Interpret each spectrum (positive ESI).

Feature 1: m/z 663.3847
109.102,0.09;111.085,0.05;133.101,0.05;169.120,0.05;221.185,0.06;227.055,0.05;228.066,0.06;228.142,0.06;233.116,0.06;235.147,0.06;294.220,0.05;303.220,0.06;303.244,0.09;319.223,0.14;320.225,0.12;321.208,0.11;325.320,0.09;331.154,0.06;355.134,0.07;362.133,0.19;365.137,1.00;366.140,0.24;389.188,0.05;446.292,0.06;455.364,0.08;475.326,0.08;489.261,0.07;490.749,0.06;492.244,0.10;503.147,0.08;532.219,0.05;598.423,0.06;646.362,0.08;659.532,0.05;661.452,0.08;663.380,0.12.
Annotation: Small ions: 109.102 C8H13+. Ranked ion formulas (unconfirmed): C35H55N2O10+ (88% of fragment height). tR 6.3 min.

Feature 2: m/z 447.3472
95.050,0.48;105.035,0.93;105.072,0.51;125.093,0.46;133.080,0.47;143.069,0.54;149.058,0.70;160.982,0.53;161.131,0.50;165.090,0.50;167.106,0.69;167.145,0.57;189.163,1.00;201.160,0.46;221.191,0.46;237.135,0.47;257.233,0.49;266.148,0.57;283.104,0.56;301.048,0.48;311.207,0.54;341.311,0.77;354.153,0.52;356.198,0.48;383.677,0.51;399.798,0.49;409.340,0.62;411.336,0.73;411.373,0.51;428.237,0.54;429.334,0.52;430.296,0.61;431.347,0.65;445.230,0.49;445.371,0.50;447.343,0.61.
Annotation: Best ion formula, uncertain: C28H47O4+. Much of the strong signal is not assigned to this ion. tR 6.3 min.

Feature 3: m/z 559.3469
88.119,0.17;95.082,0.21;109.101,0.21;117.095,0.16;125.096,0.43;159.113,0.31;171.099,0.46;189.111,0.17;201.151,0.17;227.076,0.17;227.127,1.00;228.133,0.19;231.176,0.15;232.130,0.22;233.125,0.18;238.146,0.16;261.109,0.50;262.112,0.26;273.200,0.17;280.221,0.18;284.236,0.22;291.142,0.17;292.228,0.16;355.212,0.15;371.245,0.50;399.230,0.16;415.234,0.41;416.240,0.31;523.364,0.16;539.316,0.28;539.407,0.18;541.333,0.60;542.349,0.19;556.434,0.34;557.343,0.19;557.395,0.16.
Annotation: Neutral losses: H2O to 541.333. Small ions: 109.101 C8H13+. Ranked ion formulas (unconfirmed): C27H52NaO10+ (79% of fragment height). tR 6.5 min.

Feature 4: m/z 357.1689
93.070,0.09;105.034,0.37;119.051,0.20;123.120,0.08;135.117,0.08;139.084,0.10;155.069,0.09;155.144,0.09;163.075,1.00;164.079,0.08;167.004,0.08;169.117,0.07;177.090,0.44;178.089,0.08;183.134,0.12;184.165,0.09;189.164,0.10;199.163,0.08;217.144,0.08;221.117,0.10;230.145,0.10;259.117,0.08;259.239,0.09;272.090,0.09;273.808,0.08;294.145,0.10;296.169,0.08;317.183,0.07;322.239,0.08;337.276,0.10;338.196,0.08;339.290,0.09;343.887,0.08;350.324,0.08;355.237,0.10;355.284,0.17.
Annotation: Best ion formula, uncertain: C21H25O5+. Confidence 0.85. tR 6.6 min.
Peaks:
221.117: C13H17O3+
189.164: C14H21+
177.090: C11H13O2+
163.075: C10H11O2+
155.144: C10H19O+
155.069: C8H11O3+
135.117: C10H15+
105.034: C7H5O+
93.070: C7H9+
Possible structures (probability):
Hexahydrocurcumin, COc1cc(CCC(=O)CC(O)CCc2ccc(O)c(OC)c2)ccc1O as [M+H-H2O]+: 0.27
3-(3-benzoyloxypropoxy)propyl 4-methylbenzoate, Cc1ccc(C(=O)OCCCOCCCOC(=O)c2ccccc2)cc1 as [M+H]+: 0.09
not listed: 0.64

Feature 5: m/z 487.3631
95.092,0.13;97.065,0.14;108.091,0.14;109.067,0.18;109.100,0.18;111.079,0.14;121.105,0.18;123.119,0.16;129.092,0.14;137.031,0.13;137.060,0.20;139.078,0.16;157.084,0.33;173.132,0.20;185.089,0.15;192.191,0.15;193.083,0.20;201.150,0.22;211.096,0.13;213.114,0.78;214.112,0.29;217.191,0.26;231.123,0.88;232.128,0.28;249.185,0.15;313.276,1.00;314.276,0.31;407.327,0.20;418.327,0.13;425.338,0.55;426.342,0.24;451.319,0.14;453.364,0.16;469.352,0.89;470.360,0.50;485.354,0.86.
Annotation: Neutral losses: H2O to 469.352. tR 7.8 min.

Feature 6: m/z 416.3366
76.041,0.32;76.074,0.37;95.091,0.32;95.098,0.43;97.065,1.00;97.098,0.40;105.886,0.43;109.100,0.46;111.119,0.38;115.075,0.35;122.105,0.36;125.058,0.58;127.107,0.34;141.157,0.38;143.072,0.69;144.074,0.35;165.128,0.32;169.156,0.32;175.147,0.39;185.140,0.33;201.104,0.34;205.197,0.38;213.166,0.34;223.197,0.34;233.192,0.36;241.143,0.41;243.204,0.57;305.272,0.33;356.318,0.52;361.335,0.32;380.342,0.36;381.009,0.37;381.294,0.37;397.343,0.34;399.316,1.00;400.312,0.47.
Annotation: Best ion formula, uncertain: C23H46NO5+. This ion alone may not settle the call. tR 7.9 min.

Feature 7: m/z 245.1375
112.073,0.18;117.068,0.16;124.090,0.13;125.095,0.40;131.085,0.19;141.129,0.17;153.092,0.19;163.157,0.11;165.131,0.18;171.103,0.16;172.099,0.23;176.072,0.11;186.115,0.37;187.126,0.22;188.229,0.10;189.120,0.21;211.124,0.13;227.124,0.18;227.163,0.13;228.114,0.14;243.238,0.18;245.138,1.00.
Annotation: Best ion formula, uncertain: C12H21O5+. May be an in-source fragment. tR 7.9 min.

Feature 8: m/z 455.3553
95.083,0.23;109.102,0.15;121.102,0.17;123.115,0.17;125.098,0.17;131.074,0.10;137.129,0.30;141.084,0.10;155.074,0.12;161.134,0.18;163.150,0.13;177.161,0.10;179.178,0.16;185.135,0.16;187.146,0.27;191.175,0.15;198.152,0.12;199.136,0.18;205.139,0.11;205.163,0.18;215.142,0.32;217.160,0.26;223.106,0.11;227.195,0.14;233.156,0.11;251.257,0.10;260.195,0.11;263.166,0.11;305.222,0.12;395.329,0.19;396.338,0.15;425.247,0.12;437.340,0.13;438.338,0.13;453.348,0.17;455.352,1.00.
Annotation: Best ion formula, uncertain: C30H47O3+. tR 8.0 min.

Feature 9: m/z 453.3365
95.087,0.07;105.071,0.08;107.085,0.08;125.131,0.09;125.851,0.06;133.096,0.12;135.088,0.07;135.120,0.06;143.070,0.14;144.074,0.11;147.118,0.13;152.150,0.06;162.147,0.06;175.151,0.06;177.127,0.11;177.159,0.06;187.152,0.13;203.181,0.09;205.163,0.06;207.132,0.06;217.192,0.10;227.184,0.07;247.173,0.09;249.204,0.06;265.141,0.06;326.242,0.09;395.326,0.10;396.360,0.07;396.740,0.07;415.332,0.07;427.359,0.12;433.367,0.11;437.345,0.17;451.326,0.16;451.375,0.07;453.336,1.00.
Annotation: Best ion formula, uncertain: C30H45O3+. tR 8.1 min.

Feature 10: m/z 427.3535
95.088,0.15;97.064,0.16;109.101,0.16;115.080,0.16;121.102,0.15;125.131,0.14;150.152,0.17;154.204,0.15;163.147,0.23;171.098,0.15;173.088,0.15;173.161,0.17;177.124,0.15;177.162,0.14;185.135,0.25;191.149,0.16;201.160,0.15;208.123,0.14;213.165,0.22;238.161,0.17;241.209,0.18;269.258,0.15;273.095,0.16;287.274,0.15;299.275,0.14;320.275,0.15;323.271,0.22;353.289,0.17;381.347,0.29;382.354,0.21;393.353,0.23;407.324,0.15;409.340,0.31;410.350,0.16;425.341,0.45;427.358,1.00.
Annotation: Best ion formula, uncertain: C29H47O2+. This scan alone may not settle the call. tR 8.2 min.

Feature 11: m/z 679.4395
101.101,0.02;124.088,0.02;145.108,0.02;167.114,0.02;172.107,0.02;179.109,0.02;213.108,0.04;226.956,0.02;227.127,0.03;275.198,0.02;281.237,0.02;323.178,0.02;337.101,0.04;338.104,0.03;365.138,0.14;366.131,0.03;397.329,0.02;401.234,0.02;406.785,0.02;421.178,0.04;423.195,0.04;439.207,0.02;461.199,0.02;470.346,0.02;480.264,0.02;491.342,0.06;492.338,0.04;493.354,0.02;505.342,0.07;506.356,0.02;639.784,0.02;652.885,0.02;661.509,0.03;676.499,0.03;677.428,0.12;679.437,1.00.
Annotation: Best ion formula, uncertain: C36H64NaO10+. This ion alone may not settle the call. tR 8.2 min.

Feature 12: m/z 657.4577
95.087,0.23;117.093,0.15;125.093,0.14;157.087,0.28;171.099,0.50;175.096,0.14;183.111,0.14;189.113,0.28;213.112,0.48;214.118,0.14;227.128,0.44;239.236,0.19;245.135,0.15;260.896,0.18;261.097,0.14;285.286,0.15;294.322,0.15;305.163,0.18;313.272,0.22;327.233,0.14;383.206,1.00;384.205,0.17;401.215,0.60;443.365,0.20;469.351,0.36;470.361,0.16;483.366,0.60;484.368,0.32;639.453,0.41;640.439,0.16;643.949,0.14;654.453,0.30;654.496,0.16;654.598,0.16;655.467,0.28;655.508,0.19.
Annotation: Best ion formula, uncertain: C36H65O10+. tR 8.3 min.
Peaks:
639.453: C36H63O9+
483.366: C28H51O6+
469.351: C27H49O6+
401.215: C20H33O8+
383.206: C20H31O7+
327.233: C22H31O2+
313.272: C19H37O3+
261.097: C11H17O7+
245.135: C19H17+
239.236: C16H31O+
227.128: C12H19O4+
213.112: C11H17O4+
189.113: C9H17O4+
175.096: C8H15O4+
157.087: C8H13O3+
95.087: C7H11+

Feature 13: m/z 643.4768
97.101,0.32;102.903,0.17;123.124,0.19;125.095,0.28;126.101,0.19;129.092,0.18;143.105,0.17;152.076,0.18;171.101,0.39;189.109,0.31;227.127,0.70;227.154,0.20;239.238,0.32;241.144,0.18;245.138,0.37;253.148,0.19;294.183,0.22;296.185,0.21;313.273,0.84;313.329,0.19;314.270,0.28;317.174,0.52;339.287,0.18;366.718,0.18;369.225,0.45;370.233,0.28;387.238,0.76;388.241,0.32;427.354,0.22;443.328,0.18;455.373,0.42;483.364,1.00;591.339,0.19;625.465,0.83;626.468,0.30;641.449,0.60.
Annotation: Neutral losses: H2O to 625.465. Small ions: 97.101 C7H13+. tR 8.4 min.

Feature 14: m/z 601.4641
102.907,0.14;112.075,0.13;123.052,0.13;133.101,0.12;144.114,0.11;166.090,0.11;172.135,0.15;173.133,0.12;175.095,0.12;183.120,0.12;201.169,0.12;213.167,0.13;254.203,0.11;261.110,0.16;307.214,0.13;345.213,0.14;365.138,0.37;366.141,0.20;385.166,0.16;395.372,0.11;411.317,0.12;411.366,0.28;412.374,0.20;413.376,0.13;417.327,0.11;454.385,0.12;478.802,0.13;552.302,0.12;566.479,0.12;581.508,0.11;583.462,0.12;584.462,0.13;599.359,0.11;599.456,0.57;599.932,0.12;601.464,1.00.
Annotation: Small ions: 173.133 C13H17+, 172.135 C9H18NO2+. tR 8.7 min.

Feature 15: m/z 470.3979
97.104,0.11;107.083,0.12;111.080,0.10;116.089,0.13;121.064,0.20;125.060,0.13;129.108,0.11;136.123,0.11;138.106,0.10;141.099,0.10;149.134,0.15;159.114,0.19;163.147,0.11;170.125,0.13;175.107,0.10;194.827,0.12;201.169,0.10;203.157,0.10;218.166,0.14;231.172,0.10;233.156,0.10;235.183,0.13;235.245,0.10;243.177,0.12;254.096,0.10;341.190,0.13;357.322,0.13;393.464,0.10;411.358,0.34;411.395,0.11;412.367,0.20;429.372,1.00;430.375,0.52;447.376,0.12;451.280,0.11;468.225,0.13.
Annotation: Ranked ion formulas (unconfirmed): C26H52N3O4+ (63% of fragment height). tR 9.0 min.

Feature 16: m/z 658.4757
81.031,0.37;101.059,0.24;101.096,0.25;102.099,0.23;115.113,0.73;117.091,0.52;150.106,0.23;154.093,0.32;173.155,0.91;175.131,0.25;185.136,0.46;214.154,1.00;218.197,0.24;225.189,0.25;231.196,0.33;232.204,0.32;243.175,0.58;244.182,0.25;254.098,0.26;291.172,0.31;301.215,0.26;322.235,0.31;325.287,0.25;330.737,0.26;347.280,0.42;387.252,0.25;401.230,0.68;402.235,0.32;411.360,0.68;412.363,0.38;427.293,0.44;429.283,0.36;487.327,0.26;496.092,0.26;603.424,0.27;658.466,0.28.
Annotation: Small ions: 173.155 C10H21O2+, 115.113 C7H15O+. tR 9.3 min.

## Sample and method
Sample origin: Homo sapiens
Mass spectrometer: maXis (Bruker Daltonics maXis series)
Preparation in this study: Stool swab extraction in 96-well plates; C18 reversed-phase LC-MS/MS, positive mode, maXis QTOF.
Material: human stool
Dataset: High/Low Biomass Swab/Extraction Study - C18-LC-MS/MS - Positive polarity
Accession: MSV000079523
